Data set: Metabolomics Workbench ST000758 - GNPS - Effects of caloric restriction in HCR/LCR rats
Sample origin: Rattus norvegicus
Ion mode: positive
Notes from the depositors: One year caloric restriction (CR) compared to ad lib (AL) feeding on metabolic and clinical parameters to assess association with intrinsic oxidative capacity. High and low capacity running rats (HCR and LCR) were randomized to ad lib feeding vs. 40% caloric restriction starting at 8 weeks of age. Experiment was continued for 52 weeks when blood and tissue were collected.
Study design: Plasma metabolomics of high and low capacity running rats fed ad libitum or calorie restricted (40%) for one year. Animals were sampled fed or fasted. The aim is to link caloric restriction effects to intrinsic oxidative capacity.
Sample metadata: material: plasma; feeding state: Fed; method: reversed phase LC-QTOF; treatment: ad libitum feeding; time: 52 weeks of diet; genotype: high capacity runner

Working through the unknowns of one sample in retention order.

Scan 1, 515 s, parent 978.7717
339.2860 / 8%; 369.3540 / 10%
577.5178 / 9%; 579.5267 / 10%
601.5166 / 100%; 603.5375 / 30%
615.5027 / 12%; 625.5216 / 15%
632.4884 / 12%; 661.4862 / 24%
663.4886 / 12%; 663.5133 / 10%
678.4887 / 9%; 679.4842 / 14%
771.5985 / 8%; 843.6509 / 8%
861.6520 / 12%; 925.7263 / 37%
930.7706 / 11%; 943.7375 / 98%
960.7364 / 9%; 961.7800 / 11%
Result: Neutral losses: H2O + NH3 to 943.7375, CH4S to 930.7706.

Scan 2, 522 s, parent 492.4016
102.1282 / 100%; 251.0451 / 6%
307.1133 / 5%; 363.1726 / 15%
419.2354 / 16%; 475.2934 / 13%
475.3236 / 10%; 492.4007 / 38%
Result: Best ion formula, uncertain: C30H54NO4+. A better scan would help confirm this.

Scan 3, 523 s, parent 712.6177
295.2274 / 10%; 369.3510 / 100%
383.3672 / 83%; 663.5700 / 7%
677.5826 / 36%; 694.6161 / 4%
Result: Neutral losses: H2O + NH3 to 677.5826. Best ion formula, uncertain: C46H82NO4+.
Candidates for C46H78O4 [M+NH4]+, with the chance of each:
- CCCCCCCCC=CCCCCCCCC(=O)OC(=O)OC1CCC2(C)C(=CCC3C2CCC2(C)C(C(C)CCCC(C)C)CCC32)C1 (0.26)
- CCCCCC=CC=CC(CCCCCCCC(=O)OC1CCC2(C)C(=CCC3C2CCC2(C)C(C(C)CCC(C)C(C)C)CCC32)C1)OO (in silico) (0.04)
- none of these (0.70)

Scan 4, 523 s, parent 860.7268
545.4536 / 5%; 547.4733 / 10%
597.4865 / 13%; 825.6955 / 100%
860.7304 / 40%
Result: Neutral losses: H2O + NH3 to 825.6955. Likely formula C53H94O7 ([M+NH4]+, ion C53H98NO7+). Likely class: Glycerolipids.

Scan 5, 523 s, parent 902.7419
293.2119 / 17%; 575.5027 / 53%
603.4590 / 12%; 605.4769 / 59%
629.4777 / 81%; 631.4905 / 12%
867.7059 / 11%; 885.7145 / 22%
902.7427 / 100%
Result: Neutral losses: H2O + NH3 to 867.7059. Best ion formula, uncertain: C55H100NO8+.

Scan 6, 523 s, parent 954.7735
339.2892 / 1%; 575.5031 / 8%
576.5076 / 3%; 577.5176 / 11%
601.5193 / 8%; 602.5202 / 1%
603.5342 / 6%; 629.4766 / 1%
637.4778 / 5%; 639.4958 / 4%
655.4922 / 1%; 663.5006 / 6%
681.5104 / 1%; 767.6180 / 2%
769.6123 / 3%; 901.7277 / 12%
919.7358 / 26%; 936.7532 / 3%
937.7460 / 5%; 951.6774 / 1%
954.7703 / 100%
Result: Neutral losses: H2O + NH3 to 919.7358. Best ion formula, uncertain: C57H105NNaO8+. Another ion of the same compound would help confirm this.

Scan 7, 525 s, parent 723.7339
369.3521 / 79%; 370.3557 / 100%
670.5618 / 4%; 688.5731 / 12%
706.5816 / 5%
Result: Candidate ion formulas, none certain: C46H95N2O3+ (72% of fragment height).

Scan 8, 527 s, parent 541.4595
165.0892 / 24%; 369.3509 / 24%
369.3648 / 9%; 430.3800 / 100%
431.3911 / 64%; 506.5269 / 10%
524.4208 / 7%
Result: Candidate ion formulas, none certain: C36H61O3+ (70% of fragment height). The first would be C36H60O3 as [M+H]+.

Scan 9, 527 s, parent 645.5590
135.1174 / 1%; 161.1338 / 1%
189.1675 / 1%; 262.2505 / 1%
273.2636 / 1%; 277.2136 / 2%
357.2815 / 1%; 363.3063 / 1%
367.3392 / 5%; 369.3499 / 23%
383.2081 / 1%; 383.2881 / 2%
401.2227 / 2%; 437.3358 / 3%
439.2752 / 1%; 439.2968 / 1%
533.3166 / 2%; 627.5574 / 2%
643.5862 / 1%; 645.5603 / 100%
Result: Best ion formula, uncertain: C45H73O2+.

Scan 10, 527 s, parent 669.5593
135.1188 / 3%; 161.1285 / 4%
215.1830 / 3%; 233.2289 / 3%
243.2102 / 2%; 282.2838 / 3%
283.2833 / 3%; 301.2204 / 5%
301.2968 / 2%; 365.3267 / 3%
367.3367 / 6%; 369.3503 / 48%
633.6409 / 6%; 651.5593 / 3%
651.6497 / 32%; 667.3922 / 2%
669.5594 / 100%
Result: Best ion formula, uncertain: C47H73O2+.
Candidates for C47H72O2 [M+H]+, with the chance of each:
- CC(C=CC1=C(C)CCCC1(C)C)=CC=CC(C)=CC(=O)OC1CCC2(C)C(=CCC3C4CC(C(C)CCCC(C)C)CC4(C)CCC32)C1 (0.21)
- CC(C=CC1=C(C)CCCC1(C)C)=CC=CC(C)=CC(=O)OC1CCC2(C)C(=CCC3C2CCC2(C)C(C(C)CCCC(C)C)CCC32)C1 (0.11)
- CCC=CCC=CCC=CCC=CCC=CCCC(=O)OC1CCC2(C)C(=CCC3C2CCC2(C)C(C(C)C=CC(C)C(C)C)CCC32)C1 (0.04)
- none of these (0.64)

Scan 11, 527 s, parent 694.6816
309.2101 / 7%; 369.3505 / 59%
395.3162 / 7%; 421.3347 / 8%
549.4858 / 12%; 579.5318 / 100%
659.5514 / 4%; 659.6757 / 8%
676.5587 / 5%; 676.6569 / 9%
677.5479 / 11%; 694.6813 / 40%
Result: Likely inorganic or metal-containing ion. A better scan would help confirm this.

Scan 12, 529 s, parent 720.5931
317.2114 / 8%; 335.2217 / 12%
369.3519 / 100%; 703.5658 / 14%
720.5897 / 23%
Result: [M+NH4]+ of C47H74O4; best candidate, uncertain: CCCCCC(O)C=CC1C(=O)C=CC1CC=CCCCC(=O)OC1CCC2(C)C(=CCC3C2CCC2(C)C(C(C)CCCC(C)C)CCC32)C1. Likely class: Steroids and steroid derivatives.
Candidates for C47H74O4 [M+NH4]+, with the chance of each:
- CCCCCC(O)C=CC1C(=O)C=CC1CC=CCCCC(=O)OC1CCC2(C)C(=CCC3C2CCC2(C)C(C(C)CCCC(C)C)CCC32)C1 (0.62)
- none of these (0.38)

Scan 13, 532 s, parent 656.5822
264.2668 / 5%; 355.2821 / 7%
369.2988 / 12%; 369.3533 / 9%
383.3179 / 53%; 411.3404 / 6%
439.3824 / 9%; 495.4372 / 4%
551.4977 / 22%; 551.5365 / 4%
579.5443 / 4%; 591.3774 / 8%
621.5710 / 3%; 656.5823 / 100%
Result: Likely formula C39H74O6 ([M+NH4]+, ion C39H78NO6+). Likely class: Glycerolipids. A better scan would help confirm this.

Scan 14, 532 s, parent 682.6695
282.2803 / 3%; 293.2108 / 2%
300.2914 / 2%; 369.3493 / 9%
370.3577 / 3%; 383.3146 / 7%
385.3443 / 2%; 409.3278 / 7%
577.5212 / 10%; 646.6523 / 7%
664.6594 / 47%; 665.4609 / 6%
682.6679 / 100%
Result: Neutral losses: H2O to 664.6594, 2 H2O to 646.6523. A weak lead: Cer 43:0;O3, C43H87NO4, [M+H]+.

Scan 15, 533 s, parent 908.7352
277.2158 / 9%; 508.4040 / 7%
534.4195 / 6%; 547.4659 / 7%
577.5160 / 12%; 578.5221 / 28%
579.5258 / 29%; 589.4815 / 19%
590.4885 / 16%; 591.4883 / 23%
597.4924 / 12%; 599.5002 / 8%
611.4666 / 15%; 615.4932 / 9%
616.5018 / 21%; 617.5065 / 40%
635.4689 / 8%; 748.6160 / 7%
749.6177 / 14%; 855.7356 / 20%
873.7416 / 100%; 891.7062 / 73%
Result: Best ion formula, uncertain: C57H98NO7+. A better scan would help confirm this.

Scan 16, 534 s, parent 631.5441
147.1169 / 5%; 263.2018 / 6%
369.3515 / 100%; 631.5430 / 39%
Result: A weak lead: CE 17:4, C44H70O2, [M+H]+.

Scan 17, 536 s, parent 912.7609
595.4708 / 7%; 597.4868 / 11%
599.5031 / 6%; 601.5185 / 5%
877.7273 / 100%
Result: Neutral losses: H2O + NH3 to 877.7273. Best ion formula, uncertain: C57H102NO7+.

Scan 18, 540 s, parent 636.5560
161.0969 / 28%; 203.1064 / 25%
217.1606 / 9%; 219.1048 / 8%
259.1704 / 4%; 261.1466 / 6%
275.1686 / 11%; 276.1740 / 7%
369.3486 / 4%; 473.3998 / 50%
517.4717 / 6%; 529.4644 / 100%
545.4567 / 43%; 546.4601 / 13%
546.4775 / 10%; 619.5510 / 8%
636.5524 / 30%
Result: Best ion formula, uncertain: C39H74NO5+. Some main peaks are unassigned, so the spectrum may be mixed.

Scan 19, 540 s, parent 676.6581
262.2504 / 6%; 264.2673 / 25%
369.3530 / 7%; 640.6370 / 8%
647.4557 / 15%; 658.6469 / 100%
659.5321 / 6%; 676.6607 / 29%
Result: Composition C44H86NO3+; not identified further. A better scan would help confirm this.

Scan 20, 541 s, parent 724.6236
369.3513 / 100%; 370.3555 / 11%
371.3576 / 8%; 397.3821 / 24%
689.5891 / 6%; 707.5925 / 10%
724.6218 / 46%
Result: A weak lead: CE 20:3;O2, C47H78O4, [M+NH4]+.

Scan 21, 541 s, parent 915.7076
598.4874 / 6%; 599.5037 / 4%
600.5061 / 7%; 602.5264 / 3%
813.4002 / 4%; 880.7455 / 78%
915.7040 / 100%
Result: Best ion formula, uncertain: C57H96NaO7+. Another ion of the same compound would help confirm this.

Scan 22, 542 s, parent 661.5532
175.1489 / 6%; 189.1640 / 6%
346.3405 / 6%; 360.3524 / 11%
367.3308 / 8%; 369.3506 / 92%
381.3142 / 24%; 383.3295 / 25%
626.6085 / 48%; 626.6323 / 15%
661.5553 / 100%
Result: A weak lead: CE 18:4;O, C45H72O3, [M+H]+. A better scan would help confirm this.
